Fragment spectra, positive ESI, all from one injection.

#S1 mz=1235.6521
mass=101.0711, height=8 C4H9N2O+
mass=134.0965, height=78 C9H12N+
mass=162.0915, height=51 C10H12NO+
mass=190.0865, height=54 C11H12NO2+
mass=216.0982, height=13
mass=258.1087, height=10
mass=260.0887, height=10
mass=262.1552, height=8 C14H20N3O2+
mass=276.1194, height=13
mass=290.1504, height=42 C15H20N3O3+
mass=308.2585, height=13 C19H34NO2+
mass=377.1821, height=19
mass=420.1770, height=12
mass=423.2857, height=10
mass=437.2039, height=100
mass=453.1987, height=13
mass=458.1525, height=11
mass=565.2629, height=11
mass=567.3388, height=17
mass=636.2614, height=9
mass=636.3610, height=9
mass=764.4191, height=17
mass=782.4316, height=34
mass=859.4803, height=13
mass=985.5237, height=8
mass=1003.5315, height=8
mass=1200.6049, height=9
mass=1218.6212, height=12 C56H88N11O19+
Annotation?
Tentative composition C56H91N12O19+. This ion alone may not settle the call. RT = 6.9 min

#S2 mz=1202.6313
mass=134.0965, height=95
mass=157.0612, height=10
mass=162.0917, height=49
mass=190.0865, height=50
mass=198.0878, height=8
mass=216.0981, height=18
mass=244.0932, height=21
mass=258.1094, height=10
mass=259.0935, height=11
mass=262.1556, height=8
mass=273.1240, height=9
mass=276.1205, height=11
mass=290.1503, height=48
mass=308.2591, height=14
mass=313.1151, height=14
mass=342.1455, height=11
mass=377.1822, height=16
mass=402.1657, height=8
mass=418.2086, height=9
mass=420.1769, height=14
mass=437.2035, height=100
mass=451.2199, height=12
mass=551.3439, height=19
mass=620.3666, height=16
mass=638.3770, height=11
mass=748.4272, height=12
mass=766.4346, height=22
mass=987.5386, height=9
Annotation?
By mass alone: 157.0612 C6H9N2O3+, 134.0965 C9H12N+. RT = 6.9 min

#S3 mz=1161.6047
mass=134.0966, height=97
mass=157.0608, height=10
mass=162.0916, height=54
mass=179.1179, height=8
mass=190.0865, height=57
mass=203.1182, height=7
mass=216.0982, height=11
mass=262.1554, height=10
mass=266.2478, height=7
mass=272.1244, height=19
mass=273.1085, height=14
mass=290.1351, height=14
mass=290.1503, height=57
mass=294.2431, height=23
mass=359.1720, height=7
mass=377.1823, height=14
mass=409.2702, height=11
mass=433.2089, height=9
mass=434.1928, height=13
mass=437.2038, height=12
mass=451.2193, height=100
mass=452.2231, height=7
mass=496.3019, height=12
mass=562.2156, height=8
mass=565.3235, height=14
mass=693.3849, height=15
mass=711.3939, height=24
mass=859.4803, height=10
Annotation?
By mass alone: 157.0608 C6H9N2O3+, 134.0966 C9H12N+. RT = 6.9 min

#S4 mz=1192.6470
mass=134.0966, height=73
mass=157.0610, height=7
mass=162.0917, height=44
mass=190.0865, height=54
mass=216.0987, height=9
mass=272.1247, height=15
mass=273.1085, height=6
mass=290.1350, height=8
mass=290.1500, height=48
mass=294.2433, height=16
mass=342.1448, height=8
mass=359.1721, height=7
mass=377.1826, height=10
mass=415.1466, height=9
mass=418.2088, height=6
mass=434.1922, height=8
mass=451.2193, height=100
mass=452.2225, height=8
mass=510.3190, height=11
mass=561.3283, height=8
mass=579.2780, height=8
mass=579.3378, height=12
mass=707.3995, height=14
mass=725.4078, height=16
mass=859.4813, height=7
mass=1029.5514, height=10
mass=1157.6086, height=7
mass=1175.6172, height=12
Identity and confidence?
Mass differences fit NH3 to 1175.6172. By mass alone: 157.0610 C6H9N2O3+, 134.0966 C9H12N+. RT = 6.9 min

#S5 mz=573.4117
mass=129.1024, height=12 C6H13N2O+
mass=173.0923, height=7 C7H13N2O3+
mass=194.1542, height=22 C12H20NO+
mass=208.1699, height=80 C13H22NO+
mass=209.1733, height=6
mass=212.1648, height=24 C12H22NO2+
mass=222.1855, height=14 C14H24NO+
mass=226.1805, height=100 C13H24NO2+
mass=227.1838, height=7
mass=240.1961, height=14 C14H26NO2+
mass=253.1913, height=8 C14H25N2O2+
mass=257.1863, height=12 C13H25N2O3+
mass=271.2019, height=53 C14H27N2O3+
mass=275.1969, height=7 C13H27N2O4+
mass=285.2177, height=11 C15H29N2O3+
mass=289.2125, height=27 C14H29N2O4+
mass=297.1812, height=13 C15H25N2O4+
mass=313.2127, height=5 C16H29N2O4+
mass=377.2804, height=17
mass=381.2753, height=8 C21H37N2O4+
mass=395.2911, height=62 C22H39N2O4+
mass=396.2943, height=8
mass=399.2859, height=8 C21H39N2O5+
mass=409.3068, height=13 C23H41N2O4+
mass=413.3015, height=66 C22H41N2O5+
mass=414.3047, height=7
mass=427.3171, height=12 C23H43N2O5+
mass=431.3122, height=18 C22H43N2O6+
What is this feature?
Tentatively Dudomycin A, CC(C)CCC(O)CC(=O)NCCCCC(NC(=O)CC(CCC(C)C)OC(=O)CC(O)CCC(C)C)C(=O)O or a related isomer (C30H56N2O8, [M+H]+). Class: Carboxylic acids and derivatives. RT = 6.9 min.
Ranked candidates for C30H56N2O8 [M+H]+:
- Dudomycin A, CC(C)CCC(O)CC(=O)NCCCCC(NC(=O)CC(CCC(C)C)OC(=O)CC(O)CCC(C)C)C(=O)O 0.16
- other 0.84

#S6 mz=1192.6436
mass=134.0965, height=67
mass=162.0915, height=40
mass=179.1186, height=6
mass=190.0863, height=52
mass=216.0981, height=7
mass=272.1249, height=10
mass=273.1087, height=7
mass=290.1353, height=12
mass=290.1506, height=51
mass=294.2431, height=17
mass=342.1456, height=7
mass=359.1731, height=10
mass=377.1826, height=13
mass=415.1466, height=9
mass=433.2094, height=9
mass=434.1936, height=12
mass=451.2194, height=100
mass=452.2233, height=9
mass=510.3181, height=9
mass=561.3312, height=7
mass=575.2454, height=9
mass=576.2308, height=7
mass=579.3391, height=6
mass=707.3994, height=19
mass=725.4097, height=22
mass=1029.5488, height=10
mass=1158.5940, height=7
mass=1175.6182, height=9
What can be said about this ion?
By mass alone: 134.0965 C9H12N+. RT = 6.9 min

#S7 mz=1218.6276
mass=134.0967, height=100 C9H12N+
mass=162.0915, height=44 C10H12NO+
mass=190.0867, height=52 C11H12NO2+
mass=216.0984, height=14
mass=242.0781, height=9
mass=258.1092, height=11
mass=260.0886, height=10
mass=276.1192, height=10
mass=280.2640, height=9 C18H34NO+
mass=290.1500, height=44 C15H20N3O3+
mass=291.1535, height=8
mass=308.2589, height=12 C19H34NO2+
mass=342.1442, height=7
mass=359.1729, height=12
mass=377.1821, height=17
mass=420.1771, height=7
mass=423.2864, height=8
mass=437.2033, height=68
mass=451.2189, height=21
mass=535.3128, height=7
mass=549.3311, height=15
mass=595.3920, height=8
mass=618.3512, height=11
mass=764.4226, height=11
mass=782.4297, height=18
mass=859.4814, height=7
mass=1054.5483, height=9
mass=1218.6257, height=7 precursor
Which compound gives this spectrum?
Tentatively CCC(C)CCCCCCCCCCC(=O)NC1C(=O)NC(CC(=O)O)C(=O)NC(C(O)CC(N)=O)C(=O)NC(CO)C(=O)N(C)C(CC(N)=O)C(=O)N(C)C(Cc2ccccc2)C(=O)NC(CCC(N)=O)C(=O)NC(CCC(=O)O)C(=O)OC1C or a related isomer (C56H87N11O19, [M+H]+). RT = 7.0 min

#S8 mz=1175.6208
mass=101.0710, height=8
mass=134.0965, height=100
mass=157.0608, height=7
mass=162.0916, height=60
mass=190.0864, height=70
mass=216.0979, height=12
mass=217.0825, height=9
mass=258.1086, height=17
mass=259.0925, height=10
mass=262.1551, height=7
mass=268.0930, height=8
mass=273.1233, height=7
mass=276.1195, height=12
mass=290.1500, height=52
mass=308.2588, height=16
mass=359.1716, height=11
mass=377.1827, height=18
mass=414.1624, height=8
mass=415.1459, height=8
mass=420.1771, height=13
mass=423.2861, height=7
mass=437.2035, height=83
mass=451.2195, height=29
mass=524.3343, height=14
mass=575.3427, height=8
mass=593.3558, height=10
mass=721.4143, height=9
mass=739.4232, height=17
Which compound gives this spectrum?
By mass alone: 157.0608 C6H9N2O3+, 134.0965 C9H12N+, 101.0710 C4H9N2O+. RT = 7.0 min

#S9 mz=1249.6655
mass=134.0966, height=100 C9H12N+
mass=162.0916, height=68 C10H12NO+
mass=190.0865, height=82 C11H12NO2+
mass=216.0980, height=21
mass=260.0887, height=16 C9H19KNO5+
mass=272.1242, height=13 C13H20O6+•
mass=273.1084, height=8 C11H17N2O6+
mass=273.1231, height=9 C15H17N2O3+
mass=290.1349, height=13
mass=290.1500, height=47 C17H22O4+•
mass=308.2586, height=16 C19H34NO2+
mass=342.1454, height=7 C18H25KNO3+
mass=359.1710, height=8 C17H27O8+
mass=377.1821, height=24
mass=451.2195, height=76
mass=467.2145, height=29
mass=549.3275, height=8
mass=552.0598, height=7
mass=567.3387, height=21
mass=579.2758, height=7
mass=636.3608, height=11
mass=746.4124, height=9
mass=764.4189, height=16
mass=782.4322, height=32
mass=873.4969, height=8
mass=1086.5697, height=7
mass=1214.6276, height=12 C62H97KNO20+
mass=1232.6342, height=16 C62H99KNO21+
What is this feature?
Tentative composition C62H102KN2O21+. This ion alone may not settle the call. RT = 7.0 min

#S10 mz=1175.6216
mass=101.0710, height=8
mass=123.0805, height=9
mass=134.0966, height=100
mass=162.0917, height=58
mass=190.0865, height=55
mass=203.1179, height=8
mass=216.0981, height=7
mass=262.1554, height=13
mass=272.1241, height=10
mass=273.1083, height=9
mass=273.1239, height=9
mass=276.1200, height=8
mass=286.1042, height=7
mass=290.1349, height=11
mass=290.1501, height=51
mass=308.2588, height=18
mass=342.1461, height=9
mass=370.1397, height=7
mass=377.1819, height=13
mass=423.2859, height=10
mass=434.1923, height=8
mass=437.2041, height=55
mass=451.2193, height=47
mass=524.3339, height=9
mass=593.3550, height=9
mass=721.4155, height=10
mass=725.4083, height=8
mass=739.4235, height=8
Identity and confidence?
By mass alone: 134.0966 C9H12N+, 101.0710 C4H9N2O+. RT = 7.0 min

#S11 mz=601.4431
mass=101.0597, height=10 C5H9O2+
mass=113.0598, height=14 C6H9O2+
mass=121.1012, height=8 C9H13+
mass=123.0417, height=9
mass=123.0805, height=21 C8H11O+
mass=129.1022, height=15 C6H13N2O+
mass=173.0920, height=9 C7H13N2O3+
mass=208.1698, height=79 C13H22NO+
mass=209.1733, height=9
mass=222.1856, height=68 C14H24NO+
mass=226.1805, height=100 C13H24NO2+
mass=227.1840, height=10
mass=240.1962, height=75 C14H26NO2+
mass=267.2069, height=10 C15H27N2O2+
mass=271.2018, height=33 C14H27N2O3+
mass=285.2177, height=45 C15H29N2O3+
mass=289.2126, height=22 C14H29N2O4+
mass=297.1809, height=10 C15H25N2O4+
mass=303.2283, height=17 C15H31N2O4+
mass=311.1967, height=15 C16H27N2O4+
mass=391.2962, height=25
mass=395.2904, height=9 C22H39N2O4+
mass=409.3063, height=73 C23H41N2O4+
mass=423.3213, height=16 C24H43N2O4+
mass=427.3170, height=76 C23H43N2O5+
mass=428.3201, height=16
mass=441.3320, height=14 C24H45N2O5+
mass=445.3270, height=22 C23H45N2O6+
Which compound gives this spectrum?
Tentative composition C32H61N2O8+. RT = 7.4 min

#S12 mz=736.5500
mass=101.0598, height=1
mass=109.1014, height=6 C8H13+
mass=111.0804, height=2
mass=111.1168, height=3
mass=113.0597, height=2
mass=115.0754, height=1
mass=121.1012, height=1
mass=123.0418, height=3
mass=123.0805, height=3
mass=123.1169, height=3
mass=125.1325, height=2
mass=137.0572, height=2
mass=137.1324, height=2
mass=151.1483, height=2
mass=156.0422, height=2
mass=249.2577, height=2
mass=253.2523, height=1
mass=285.2791, height=2
mass=315.2535, height=2
mass=327.2901, height=2
mass=341.3054, height=8 C21H41O3+
mass=369.3001, height=2
mass=371.2232, height=1
mass=581.5144, height=100 C36H69O5+
mass=582.5181, height=17
mass=594.5552, height=8
mass=595.5267, height=13
mass=596.5308, height=2
What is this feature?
Tentative composition C39H79NO9P+. Class: Glycerophospholipids. RT = 7.5 min

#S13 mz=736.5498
mass=101.0598, height=1
mass=109.1013, height=5 C8H13+
mass=111.0805, height=2
mass=111.1170, height=3
mass=113.0598, height=1
mass=121.1012, height=1
mass=123.0416, height=2
mass=123.0805, height=3
mass=123.1168, height=3
mass=125.1326, height=2
mass=137.1325, height=2
mass=151.1483, height=2
mass=156.0421, height=2
mass=249.2581, height=2
mass=285.2788, height=1
mass=312.2844, height=1
mass=312.3369, height=2
mass=312.3586, height=1
mass=315.2534, height=2
mass=327.2895, height=3
mass=329.2697, height=2
mass=341.3053, height=9 C21H41O3+
mass=581.5145, height=100 C36H69O5+
mass=582.5178, height=20
mass=593.5516, height=1
mass=594.5541, height=9
mass=595.5259, height=13
mass=596.5331, height=2
Which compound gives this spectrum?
Tentative composition C39H79NO9P+. RT = 7.6 min

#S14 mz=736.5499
mass=109.1012, height=6 C8H13+
mass=111.0804, height=1
mass=111.1169, height=4
mass=113.0597, height=1
mass=121.1012, height=1
mass=123.0417, height=1
mass=123.0805, height=2
mass=123.1168, height=4 C9H15+
mass=125.1326, height=1
mass=137.1327, height=2
mass=151.1482, height=1
mass=156.0421, height=3
mass=249.2579, height=2
mass=285.2790, height=1
mass=315.2534, height=2
mass=327.2886, height=2
mass=329.2697, height=1
mass=341.3051, height=8 C21H41O3+
mass=581.5144, height=100 C36H69O5+
mass=582.5181, height=22
mass=594.5547, height=8
mass=595.5264, height=12
mass=596.5315, height=3
Which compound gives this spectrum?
Tentative composition C39H79NO9P+. Class: Glycerophospholipids. RT = 7.8 min

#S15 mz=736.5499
mass=109.1013, height=6 C8H13+
mass=111.1169, height=4
mass=113.0597, height=1
mass=123.0417, height=1
mass=123.0806, height=1
mass=123.1170, height=5 C9H15+
mass=125.1326, height=1
mass=137.1327, height=2
mass=151.1483, height=1
mass=156.0420, height=2
mass=249.2579, height=2
mass=285.2787, height=2
mass=315.2528, height=1
mass=327.2899, height=3
mass=341.3054, height=8 C21H41O3+
mass=581.5146, height=100 C36H69O5+
mass=582.5181, height=19
mass=594.5536, height=8
mass=595.5259, height=12
mass=596.5328, height=2
What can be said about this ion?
Tentative composition C39H79NO9P+. Class: Glycerophospholipids. RT = 7.9 min

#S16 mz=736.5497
mass=109.1013, height=6 C8H13+
mass=111.1169, height=4
mass=123.0805, height=1
mass=123.1170, height=4
mass=125.1325, height=1
mass=137.1327, height=2
mass=151.1483, height=1
mass=156.0422, height=3
mass=249.2580, height=2
mass=285.2792, height=1
mass=315.2533, height=2
mass=327.2896, height=2
mass=341.3053, height=9 C21H41O3+
mass=342.3087, height=1
mass=581.5146, height=100 C36H69O5+
mass=582.5181, height=19
mass=594.5548, height=6
mass=595.5276, height=12 C37H71O5+
mass=596.5335, height=2
Annotation?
Tentative composition C39H79NO9P+. Class: Glycerophospholipids. RT = 8.0 min

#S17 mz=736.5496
mass=109.1013, height=4 C8H13+
mass=111.1169, height=3
mass=123.0418, height=1
mass=123.1170, height=4
mass=125.1326, height=1
mass=137.1325, height=2
mass=151.1482, height=1
mass=156.0422, height=3
mass=249.2576, height=1
mass=285.2795, height=2
mass=315.2535, height=2
mass=327.2897, height=2
mass=341.3052, height=8 C21H41O3+
mass=581.5145, height=100 C36H69O5+
mass=582.5178, height=21
mass=594.5545, height=6
mass=595.5276, height=13 C37H71O5+
mass=596.5318, height=3
Annotation?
Tentative composition C39H79NO9P+. Class: Glycerophospholipids. RT = 8.0 min

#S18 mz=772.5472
mass=101.0597, height=1
mass=109.1010, height=2
mass=113.0596, height=2
mass=120.9663, height=5
mass=123.0418, height=5 C5H8NaO2+
mass=123.0804, height=3
mass=137.0574, height=3
mass=181.0835, height=2
mass=195.0988, height=1
mass=197.0784, height=2
mass=209.0784, height=2
mass=237.1102, height=2
mass=312.2964, height=1
mass=347.2925, height=19 C21H40NaO2+
mass=361.3062, height=2
mass=431.2166, height=2
mass=443.2534, height=14 C21H41NaO6P+
mass=449.2287, height=2
mass=489.2596, height=2
mass=595.5306, height=14
mass=596.5312, height=4
mass=617.5119, height=48
mass=618.5164, height=12
mass=715.4226, height=1
mass=715.4890, height=100 C37H73NaO9P+
mass=715.5538, height=2
mass=716.4917, height=20
mass=772.5453, height=2 precursor
Annotation?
Tentative composition C40H80NNaO9P+. RT = 8.1 min

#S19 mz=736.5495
mass=109.1012, height=5 C8H13+
mass=111.1169, height=3
mass=123.1169, height=3
mass=137.1326, height=1
mass=151.1484, height=1
mass=156.0421, height=2
mass=249.2579, height=1
mass=285.2792, height=2
mass=315.2527, height=2
mass=327.2898, height=3
mass=329.2688, height=1
mass=341.3051, height=8 C21H41O3+
mass=369.2998, height=1
mass=581.5143, height=100 C36H69O5+
mass=582.5176, height=20
mass=594.5543, height=6
mass=595.5272, height=13 C37H71O5+
mass=596.5326, height=3
Which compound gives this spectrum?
Tentative composition C39H79NO9P+. Class: Glycerophospholipids. RT = 8.1 min

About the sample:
Species: Streptomyces sp.
MS platform: Q Exactive
Extract: methanol
Method: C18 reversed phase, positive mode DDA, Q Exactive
Medium: ISP-2 agar
Material: culture extract
Time: 14 days
Data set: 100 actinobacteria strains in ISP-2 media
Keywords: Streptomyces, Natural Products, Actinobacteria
